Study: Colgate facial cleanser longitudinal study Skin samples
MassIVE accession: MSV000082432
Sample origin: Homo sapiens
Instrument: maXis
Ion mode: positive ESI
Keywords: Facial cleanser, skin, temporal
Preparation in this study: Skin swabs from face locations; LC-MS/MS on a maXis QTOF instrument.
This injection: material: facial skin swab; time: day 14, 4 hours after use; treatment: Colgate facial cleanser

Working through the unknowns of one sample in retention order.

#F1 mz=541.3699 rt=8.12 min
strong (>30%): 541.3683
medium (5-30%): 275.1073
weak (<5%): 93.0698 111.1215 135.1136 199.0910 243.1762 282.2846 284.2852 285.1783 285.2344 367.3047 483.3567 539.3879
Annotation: The ion is C28H54NaO8+. This scan alone may not settle the call.

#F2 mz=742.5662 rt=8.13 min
strong (>30%): 311.2923 [C20H39O2+] 742.5636 [C38H80NO12+ (precursor)]
medium (5-30%): 133.0836 312.2987
weak (<5%): 89.0597 166.0892 177.1115 254.1409 313.2968 365.1956 661.4699 662.4953 679.4824 681.5156
Annotation: [M+NH4]+ of C38H76O12; a weak lead is CCCCCCCCCCCCCCCCCC(=O)OCCOCCOCCOCCOCCOCCOCCOCCOCCOCCO or something close to it. Likely class: Fatty Acyls.
Ranked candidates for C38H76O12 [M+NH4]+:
  CCCCCCCCCCCCCCCCCC(=O)OCCOCCOCCOCCOCCOCCOCCOCCOCCOCCO (0.66)
  something else (0.34)

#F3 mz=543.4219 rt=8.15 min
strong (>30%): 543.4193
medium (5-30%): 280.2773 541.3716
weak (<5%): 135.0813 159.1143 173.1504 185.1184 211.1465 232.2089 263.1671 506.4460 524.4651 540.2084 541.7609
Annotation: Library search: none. No confident formula. Low-mass fragments fit 135.0813 C9H11O+.

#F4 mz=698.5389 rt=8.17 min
strong (>30%): 311.2963 [C20H39O2+] 698.5431 [C36H76NO11+ (precursor)]
medium (5-30%): 133.0852 [C6H13O3+] 312.3020 617.4579 [C34H65O9+ (C2H11NO2 lost)] 618.4667 681.5175 [C36H73O11+ (NH3 lost)]
weak (<5%): 89.0573 111.1153 175.1360 266.1717 443.3931 469.2773 619.4640
Annotation: [M+NH4]+ of C36H72O11; a weak lead is CCCCCCCCCCCCCCCCCC(=O)OCCOCCOCCOCCOCCOCCOCCOCCOCCO or something close to it. Likely class: Fatty Acyls.
Ranked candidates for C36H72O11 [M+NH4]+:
  CCCCCCCCCCCCCCCCCC(=O)OCCOCCOCCOCCOCCOCCOCCOCCOCCO (0.66)
  something else (0.34)

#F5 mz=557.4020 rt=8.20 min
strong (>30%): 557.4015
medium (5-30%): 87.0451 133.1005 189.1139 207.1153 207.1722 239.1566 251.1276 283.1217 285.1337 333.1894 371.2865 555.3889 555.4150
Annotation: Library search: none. No confident formula. Low-mass fragments fit 87.0451 C4H7O2+.

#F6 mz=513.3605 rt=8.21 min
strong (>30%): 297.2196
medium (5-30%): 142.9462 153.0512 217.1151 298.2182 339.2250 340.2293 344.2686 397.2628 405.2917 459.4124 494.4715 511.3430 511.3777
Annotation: Tentative composition C32H49O5+. This scan alone may not settle the call.

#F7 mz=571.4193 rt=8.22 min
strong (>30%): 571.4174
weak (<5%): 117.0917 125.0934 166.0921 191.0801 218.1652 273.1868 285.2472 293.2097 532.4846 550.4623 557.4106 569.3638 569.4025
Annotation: Tentative composition C30H60NaO8+. Another ion of the same compound would help confirm this.

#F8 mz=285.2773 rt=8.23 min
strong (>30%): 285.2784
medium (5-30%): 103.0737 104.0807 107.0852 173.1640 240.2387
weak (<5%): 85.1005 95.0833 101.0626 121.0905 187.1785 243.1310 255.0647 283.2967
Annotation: Tentative composition C18H37O2+.

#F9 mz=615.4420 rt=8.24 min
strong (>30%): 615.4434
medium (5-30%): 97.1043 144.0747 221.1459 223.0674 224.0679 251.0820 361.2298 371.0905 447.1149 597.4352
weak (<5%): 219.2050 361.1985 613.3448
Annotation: Tentative composition C34H63O9+. This scan alone may not settle the call.

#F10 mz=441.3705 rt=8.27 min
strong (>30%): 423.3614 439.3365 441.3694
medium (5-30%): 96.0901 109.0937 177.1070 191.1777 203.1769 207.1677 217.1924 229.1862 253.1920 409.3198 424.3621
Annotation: Tentative composition C30H49O2+. Some main peaks are unassigned, so the spectrum may be mixed.

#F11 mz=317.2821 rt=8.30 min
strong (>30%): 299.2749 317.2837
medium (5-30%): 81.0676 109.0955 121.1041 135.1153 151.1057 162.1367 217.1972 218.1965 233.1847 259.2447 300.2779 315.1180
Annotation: Tentative composition C22H37O+.

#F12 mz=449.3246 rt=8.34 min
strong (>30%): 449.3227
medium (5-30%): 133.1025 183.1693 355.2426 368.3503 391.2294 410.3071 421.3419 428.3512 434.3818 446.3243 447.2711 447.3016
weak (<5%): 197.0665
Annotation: Tentative composition C25H46NaO5+. Another ion of the same compound would help confirm this.

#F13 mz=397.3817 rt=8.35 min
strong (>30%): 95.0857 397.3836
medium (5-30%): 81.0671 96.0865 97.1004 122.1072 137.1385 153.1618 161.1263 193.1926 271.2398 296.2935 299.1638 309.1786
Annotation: Tentative composition C29H49+. Some main peaks are unassigned, so the spectrum may be mixed.

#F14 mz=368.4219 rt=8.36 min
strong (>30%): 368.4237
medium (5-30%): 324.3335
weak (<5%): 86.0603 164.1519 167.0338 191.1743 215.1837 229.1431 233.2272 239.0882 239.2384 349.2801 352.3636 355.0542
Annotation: Tentative composition C25H54N+. This scan alone may not settle the call.

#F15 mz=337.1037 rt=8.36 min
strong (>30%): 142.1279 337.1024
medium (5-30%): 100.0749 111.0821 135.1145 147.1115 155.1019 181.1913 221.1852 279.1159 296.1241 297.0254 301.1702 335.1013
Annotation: Tentative composition C18H18NaO5+. This scan alone may not settle the call. Some main peaks are unassigned, so the spectrum may be mixed.
